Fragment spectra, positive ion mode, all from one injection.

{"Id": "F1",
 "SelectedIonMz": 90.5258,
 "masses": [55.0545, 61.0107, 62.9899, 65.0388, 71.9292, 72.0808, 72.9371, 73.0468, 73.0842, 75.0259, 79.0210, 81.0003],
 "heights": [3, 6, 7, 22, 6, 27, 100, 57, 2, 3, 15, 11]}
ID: No confident match or formula. Retention 4.8 min.

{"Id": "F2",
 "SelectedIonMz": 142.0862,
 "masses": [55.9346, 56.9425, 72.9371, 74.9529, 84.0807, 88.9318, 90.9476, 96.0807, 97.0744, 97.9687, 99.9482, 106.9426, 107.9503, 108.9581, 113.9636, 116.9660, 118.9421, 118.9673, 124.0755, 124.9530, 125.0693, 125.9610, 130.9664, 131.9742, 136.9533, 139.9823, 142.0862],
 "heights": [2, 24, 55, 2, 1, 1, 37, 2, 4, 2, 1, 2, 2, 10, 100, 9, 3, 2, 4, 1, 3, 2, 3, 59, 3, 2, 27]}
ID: Tentative composition C7H12NO2+. This ion alone may not settle the call. Much of the strong signal is not assigned to this ion. Retention 4.8 min.

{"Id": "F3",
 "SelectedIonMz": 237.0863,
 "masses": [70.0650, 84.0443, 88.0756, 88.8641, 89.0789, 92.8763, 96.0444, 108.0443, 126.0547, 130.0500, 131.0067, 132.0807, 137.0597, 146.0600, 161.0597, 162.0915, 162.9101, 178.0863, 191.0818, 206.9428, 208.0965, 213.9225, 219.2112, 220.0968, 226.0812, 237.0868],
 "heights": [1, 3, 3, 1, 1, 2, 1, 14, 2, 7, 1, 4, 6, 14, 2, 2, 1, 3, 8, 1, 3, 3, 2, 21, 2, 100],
 "ion": ["C4H8N+ loss of C7H5NO4", "C4H6NO+ loss of C7H7NO3", "", "", "", "", "C5H6NO+ loss of C6H7NO3", "C6H6NO+ loss of C5H7NO3", "C6H8NO2+ loss of C5H5NO2", "C5H8NO3+ loss of C6H5NO", "", "C9H10N+ loss of C2H3NO4", "C8H9O2+ loss of C3H4N2O2", "C9H8NO+ loss of C2H5NO3", "C10H9O2+ loss of CH4N2O2", "C10H12NO+ loss of CHNO3", "", "C10H12NO2+ loss of CHNO2", "C10H11N2O2+ loss of CH2O2", "", "", "", "", "", "", "C11H13N2O4+ (precursor)"]}
ID: Tentative composition C11H13N2O4+. This scan alone may not settle the call. Confidence 0.89. Retention 4.8 min.

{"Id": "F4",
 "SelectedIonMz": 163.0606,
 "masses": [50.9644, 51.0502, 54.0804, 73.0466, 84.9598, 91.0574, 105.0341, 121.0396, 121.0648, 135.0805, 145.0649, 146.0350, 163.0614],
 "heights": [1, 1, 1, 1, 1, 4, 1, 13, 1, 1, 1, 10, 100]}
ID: Neutral losses: NH3 to 146.0350. Retention 4.8 min.

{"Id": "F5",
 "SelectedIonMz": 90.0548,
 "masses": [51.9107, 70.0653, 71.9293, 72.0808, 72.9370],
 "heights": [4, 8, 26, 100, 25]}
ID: Tentative composition C3H8NO2+. Much of the strong signal is not assigned to this ion. Retention 4.9 min.

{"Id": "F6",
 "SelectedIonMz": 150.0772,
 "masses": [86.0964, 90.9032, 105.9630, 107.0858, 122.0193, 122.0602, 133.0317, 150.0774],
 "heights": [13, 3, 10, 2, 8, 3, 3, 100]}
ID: Likely formula C6H7N5 ([M+H]+, ion C6H8N5+). Retention 4.9 min.

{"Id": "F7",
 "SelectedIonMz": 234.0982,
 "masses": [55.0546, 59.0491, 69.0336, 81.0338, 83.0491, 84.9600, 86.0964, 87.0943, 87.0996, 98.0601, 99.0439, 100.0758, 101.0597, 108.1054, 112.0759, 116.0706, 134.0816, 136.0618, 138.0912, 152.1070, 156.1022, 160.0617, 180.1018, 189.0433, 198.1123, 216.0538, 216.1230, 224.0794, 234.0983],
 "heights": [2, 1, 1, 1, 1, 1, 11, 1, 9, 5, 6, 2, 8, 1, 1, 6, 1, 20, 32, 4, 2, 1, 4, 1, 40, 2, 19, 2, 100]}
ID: Small ions: 138.0912 C8H12NO+, 136.0618 C5H6N5+, 116.0706 C5H10NO2+, 101.0597 C5H9O2+, 99.0439 C5H7O2+, 98.0601 C5H8NO+, 86.0964 C5H12N+, 55.0546 C4H7+. Often a marker: 136.0618 (protonated adenine), 86.0964 (leucine or isoleucine immonium); isomers are possible. Retention 4.9 min.

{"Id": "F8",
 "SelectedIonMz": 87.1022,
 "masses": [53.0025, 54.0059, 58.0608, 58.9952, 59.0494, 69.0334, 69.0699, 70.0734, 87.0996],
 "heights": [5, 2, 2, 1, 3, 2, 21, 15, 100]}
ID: Not annotated. Retention 4.9 min.

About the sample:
Species: Homo sapiens
Extract: wet
Treatment: vegan diet
Material: stool
Method: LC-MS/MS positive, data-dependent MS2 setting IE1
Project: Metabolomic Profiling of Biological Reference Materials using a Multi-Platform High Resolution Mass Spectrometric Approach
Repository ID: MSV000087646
